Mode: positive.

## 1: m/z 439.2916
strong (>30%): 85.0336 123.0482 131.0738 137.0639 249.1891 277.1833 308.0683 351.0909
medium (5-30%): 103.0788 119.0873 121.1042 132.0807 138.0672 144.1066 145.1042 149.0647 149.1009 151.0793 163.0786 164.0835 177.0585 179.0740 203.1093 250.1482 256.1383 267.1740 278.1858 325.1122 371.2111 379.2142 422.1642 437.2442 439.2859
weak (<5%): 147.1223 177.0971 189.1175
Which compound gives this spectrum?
Ion formula probably C21H43O9+. Another ion of the same compound would help confirm this. Much of the strong signal is not assigned to this ion. RT 291 s.

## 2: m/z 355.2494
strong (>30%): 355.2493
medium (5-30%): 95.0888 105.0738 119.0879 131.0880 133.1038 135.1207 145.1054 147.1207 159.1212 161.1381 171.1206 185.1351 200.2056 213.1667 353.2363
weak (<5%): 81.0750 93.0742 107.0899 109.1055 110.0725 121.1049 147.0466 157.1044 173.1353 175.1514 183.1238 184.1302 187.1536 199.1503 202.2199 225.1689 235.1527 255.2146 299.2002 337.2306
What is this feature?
Ion formula probably C20H35O5+. RT 292 s.

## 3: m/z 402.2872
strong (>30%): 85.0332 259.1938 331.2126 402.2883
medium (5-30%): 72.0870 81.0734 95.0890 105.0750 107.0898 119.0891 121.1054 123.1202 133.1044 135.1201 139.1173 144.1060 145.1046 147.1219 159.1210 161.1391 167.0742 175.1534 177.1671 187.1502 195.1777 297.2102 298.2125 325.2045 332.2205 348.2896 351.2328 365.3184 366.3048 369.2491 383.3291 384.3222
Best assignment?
A weak lead: CAR 14:1;O2, C21H39NO6, [M+H]+. Much of the strong signal is not assigned to this ion. RT 294 s.

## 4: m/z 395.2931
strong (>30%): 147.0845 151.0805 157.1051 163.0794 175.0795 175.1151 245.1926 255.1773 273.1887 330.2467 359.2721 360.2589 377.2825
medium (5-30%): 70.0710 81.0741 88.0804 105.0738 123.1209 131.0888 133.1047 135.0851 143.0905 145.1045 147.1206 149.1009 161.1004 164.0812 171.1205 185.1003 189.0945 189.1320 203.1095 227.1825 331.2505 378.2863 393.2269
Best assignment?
Ion formula C22H39N2O4+; adduct and structure open. This scan alone may not settle the call. Much of the strong signal is not assigned to this ion. RT 296 s.

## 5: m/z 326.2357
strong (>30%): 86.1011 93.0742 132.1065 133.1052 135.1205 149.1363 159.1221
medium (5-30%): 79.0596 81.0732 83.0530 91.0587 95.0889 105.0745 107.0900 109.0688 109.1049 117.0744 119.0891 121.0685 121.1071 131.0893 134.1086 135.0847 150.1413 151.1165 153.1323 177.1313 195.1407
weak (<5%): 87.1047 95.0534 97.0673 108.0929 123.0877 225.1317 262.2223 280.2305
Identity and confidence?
Ion formula probably C18H32NO4+. The call may need more than this one scan. Much of the strong signal is not assigned to this ion. RT 298 s.

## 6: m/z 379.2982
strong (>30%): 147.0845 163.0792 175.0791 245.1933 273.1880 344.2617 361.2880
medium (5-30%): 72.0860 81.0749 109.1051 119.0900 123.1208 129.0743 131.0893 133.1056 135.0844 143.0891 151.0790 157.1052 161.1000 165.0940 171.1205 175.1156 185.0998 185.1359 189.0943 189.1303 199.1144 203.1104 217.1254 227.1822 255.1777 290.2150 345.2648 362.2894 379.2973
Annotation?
Ion formula probably C22H39N2O3+. This scan alone may not settle the call. Much of the strong signal is not assigned to this ion. RT 302 s.

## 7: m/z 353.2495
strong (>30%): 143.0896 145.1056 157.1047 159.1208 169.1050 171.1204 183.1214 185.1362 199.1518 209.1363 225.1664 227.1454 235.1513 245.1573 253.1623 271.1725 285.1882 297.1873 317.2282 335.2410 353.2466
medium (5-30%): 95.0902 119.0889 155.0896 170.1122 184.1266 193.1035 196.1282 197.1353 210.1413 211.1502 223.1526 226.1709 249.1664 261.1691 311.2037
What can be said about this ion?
Ion formula probably C24H33O2+. This scan alone may not settle the call. Much of the strong signal is not assigned to this ion. RT 306 s.

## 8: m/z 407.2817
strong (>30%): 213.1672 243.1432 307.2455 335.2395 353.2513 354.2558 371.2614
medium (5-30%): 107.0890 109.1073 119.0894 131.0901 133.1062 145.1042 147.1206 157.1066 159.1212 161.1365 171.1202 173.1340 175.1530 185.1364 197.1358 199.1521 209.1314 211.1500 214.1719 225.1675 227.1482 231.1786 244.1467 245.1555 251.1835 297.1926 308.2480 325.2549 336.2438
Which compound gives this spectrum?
Ion formula C24H39O5+; adduct and structure open. This scan alone may not settle the call. RT 308 s.

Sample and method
Organism or sample type: Mus musculus
Acquired on: impact
Preparation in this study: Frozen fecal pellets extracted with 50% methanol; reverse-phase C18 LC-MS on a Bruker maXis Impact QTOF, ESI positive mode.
Health: Chagas disease (infected)
Time: day 17 post-infection
Method: LC-MS C18 positive ESI, maXis Impact
Infection phase: post
Extract: 50% methanol
Treatment: Trypanosoma cruzi infection (CL+Luc)
Latitude and longitude as deposited: 32.84 N, 117.26 W
Material: feces
MassIVE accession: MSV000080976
